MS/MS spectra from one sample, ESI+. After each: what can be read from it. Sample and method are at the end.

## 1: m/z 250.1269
86.0977 55
98.0622 63
116.0727 58
117.0537 50 C5H9O3+
118.0851 58 C5H12NO2+
126.0531 186
127.0588 41
132.1002 240
136.0625 999
137.0455 63
138.0520 248
144.0643 137 C6H10NO3+
168.0636 142
168.1007 145 C9H14NO2+ (loss of CH6O4)
186.0742 215 C8H12NO4+ (loss of C2H8O2)
186.1121 413 C9H16NO3+ (loss of CH2O2 + H2O)
204.0866 442 C8H14NO5+ (loss of C2H6O)
214.1062 177 C10H16NO4+ (loss of 2 H2O)
232.1169 619 C10H18NO5+ (loss of H2O)
233.1222 163
250.1279 325 C10H20NO6+ precursor
Ion formula probably C10H20NO6+. A better scan would help confirm this. Confidence 0.76. Elutes at 0.4 min.

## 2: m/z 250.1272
84.0460 47
87.0350 63
98.0602 53 C5H8NO+
114.0525 66
118.0851 110 C5H12NO2+
126.0536 375 C6H8NO2+
131.0582 63
132.1049 113
134.0302 63
136.0613 999
137.0455 77
138.0522 178
144.0649 230 C6H10NO3+
148.0637 50
150.0582 53
156.0352 60
168.0704 141
186.0734 468
186.1130 160 C9H16NO3+ (loss of CH2O2 + H2O)
187.0639 53
204.0857 520 C8H14NO5+ (loss of C2H6O)
204.1229 78 C9H18NO4+ (loss of CH2O2)
214.1032 108
222.7672 81
231.1001 60
232.0674 68
232.1174 590 C10H18NO5+ (loss of H2O)
250.1305 269 C10H20NO6+ precursor
Likely formula C10H19NO6 ([M+H]+, ion C10H20NO6+). Confidence 0.85. Elutes at 0.4 min.
Candidates for C10H19NO6 [M+H]+, with the chance of each: CCOC1OC(CO)C(O)C(O)C1NC(C)=O: 49% | CCOC1C(O)C(CO)OC(O)C1NC(C)=O (in silico): 3% | something else: 48%

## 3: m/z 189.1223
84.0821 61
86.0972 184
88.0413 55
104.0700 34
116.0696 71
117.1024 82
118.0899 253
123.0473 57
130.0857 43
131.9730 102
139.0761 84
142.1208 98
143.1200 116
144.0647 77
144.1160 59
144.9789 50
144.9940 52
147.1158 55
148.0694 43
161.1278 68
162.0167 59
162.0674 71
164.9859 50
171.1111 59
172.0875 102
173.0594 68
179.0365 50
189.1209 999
Precursor loses H2O to 171.1111, CO to 161.1278, C2H7N to 144.0647. Small ions: 144.0647 C6H10NO3+, 117.1024 C5H13N2O+, 116.0696 C5H10NO2+, 104.0700 C4H10NO2+, 86.0972 C5H12N+. Possible markers: 86.0972 (leucine or isoleucine immonium). No formula scored well. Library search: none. Elutes at 0.4 min.

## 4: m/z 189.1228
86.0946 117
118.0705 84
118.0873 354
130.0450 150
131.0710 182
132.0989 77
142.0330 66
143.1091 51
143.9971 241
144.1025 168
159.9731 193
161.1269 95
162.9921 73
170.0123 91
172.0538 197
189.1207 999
Precursor loses CH3NO to 144.1025. Small ions: 144.1025 C7H14NO2+. No formula scored well. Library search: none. Elutes at 0.4 min.

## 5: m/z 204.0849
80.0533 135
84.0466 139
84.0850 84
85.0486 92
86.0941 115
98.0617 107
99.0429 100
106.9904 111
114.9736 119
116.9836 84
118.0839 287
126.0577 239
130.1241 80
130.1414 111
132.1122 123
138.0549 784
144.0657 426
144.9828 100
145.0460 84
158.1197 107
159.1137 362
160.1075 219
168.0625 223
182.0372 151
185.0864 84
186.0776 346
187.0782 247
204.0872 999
Ion formula C8H14NO5+; adduct and structure open. Elutes at 0.5 min.

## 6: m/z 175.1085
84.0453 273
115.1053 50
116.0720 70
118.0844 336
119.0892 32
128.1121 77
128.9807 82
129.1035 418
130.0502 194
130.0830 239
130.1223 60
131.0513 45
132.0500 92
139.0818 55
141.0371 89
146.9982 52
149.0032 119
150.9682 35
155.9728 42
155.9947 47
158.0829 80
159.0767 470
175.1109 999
Precursor loses NH3 to 158.0829, C2H7N to 130.0502, CH2O2 to 129.1035, C3H9NO2 to 84.0453. Small ions: 130.0502 C5H8NO3+, 84.0453 C4H6NO+. Possible markers: 84.0453 (glutamate or glutamine fragment). No formula scored well. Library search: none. Elutes at 0.5 min.

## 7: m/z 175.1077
84.0440 84 C4H6NO+ (loss of C3H9NO2)
84.0833 70
84.9615 84
113.0675 54
115.1066 44
116.0708 164 C5H10NO2+ (loss of C2H5NO)
118.0857 546 C5H12NO2+ (loss of C2H3NO)
120.0941 60
129.1017 999 C6H13N2O+ (loss of CH2O2)
130.0273 74
130.0500 265 C5H8NO3+ (loss of C2H7N)
130.0864 151 C6H12NO2+ (loss of CH3NO)
131.0042 57
131.0864 84
132.9581 97
134.0773 84
134.1042 87
142.0529 80
147.1181 114
149.0127 77
150.1064 80
150.9685 70
157.0917 248
158.0611 94
158.0941 80
159.0762 486 C6H11N2O3+ (loss of CH4)
160.0766 70
175.1080 828 C7H15N2O3+ precursor
Likely formula C7H14N2O3 ([M+H]+, ion C7H15N2O3+). A better scan would help confirm this. Confidence 0.85. Elutes at 0.5 min.
Candidates for C7H14N2O3 [M+H]+, with the chance of each: Theanine, CCNC(=O)CCC(N)C(=O)O: 8% | Gly-Val, CC(C)C(NC(=O)CN)C(=O)O: 6% | 2-[(1-amino-1-oxobutan-2-yl)amino]propanoic acid, CCC(NC(C)C(=O)O)C(N)=O: 3% | something else: 83%

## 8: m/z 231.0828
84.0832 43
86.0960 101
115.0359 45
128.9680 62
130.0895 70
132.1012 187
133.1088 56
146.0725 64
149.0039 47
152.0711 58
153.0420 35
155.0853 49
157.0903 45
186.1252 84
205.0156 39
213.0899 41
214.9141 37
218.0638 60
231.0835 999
Small ions: 155.0853 C12H11+. No formula scored well. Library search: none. Elutes at 0.5 min.

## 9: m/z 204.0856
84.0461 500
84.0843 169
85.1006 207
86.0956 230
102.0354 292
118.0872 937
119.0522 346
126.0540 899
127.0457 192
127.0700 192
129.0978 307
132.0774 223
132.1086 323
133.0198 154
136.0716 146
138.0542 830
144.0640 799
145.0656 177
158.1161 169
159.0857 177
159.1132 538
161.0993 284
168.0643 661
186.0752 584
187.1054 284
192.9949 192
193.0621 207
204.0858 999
Ion formula C8H14NO5+; adduct and structure open. Elutes at 0.5 min.

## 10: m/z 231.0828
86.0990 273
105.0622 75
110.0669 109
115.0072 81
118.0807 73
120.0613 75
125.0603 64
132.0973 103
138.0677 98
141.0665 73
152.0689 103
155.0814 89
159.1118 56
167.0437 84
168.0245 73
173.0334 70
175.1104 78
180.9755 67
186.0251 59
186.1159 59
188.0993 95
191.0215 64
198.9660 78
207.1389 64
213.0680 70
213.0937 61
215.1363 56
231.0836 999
Ion formula probably C8H16NaO6+. Another ion of the same compound would help confirm this. Elutes at 0.5 min.

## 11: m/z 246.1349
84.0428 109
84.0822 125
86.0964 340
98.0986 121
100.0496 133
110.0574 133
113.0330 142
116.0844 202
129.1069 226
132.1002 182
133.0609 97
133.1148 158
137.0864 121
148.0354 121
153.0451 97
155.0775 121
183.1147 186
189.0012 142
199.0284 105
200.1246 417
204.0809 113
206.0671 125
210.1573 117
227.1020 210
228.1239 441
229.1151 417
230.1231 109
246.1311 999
Precursor loses H2O to 228.1239, HCl to 210.1573, C6H10O5 to 84.0822. Small ions: 100.0496 C3H6N3O+, 86.0964 C5H12N+. Possible markers: 86.0964 (leucine or isoleucine immonium). No formula scored well. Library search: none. Elutes at 0.5 min.

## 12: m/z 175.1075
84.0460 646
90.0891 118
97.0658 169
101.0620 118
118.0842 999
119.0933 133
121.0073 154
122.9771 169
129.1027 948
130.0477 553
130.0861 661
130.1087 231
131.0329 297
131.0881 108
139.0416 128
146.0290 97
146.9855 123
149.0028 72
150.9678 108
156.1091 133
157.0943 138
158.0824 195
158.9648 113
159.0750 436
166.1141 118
Precursor loses CH3NO to 130.0861, CH2O2 to 129.1027. Small ions: 129.1027 C6H13N2O+. No formula scored well. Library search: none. Elutes at 0.5 min.

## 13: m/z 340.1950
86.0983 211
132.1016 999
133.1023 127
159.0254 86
Formula candidates: C14H30NO8+ 0.11. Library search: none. Elutes at 0.5 min.

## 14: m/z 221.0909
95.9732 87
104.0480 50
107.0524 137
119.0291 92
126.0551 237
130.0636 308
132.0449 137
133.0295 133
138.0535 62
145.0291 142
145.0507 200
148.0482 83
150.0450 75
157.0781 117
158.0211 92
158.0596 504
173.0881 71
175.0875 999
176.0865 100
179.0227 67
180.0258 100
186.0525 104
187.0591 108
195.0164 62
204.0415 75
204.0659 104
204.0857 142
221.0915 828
Likely formula C11H12N2O3 ([M+H]+, ion C11H13N2O3+). Elutes at 0.5 min.

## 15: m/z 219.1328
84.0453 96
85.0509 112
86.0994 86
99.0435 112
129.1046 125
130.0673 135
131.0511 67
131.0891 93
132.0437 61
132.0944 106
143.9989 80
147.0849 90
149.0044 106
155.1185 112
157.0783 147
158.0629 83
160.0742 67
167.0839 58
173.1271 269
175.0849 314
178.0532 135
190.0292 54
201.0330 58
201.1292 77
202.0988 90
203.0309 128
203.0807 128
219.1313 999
Ion formula probably C9H19N2O4+. Elutes at 0.6 min.

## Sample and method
Species: Mus musculus
Acquired on: maXis
Preparation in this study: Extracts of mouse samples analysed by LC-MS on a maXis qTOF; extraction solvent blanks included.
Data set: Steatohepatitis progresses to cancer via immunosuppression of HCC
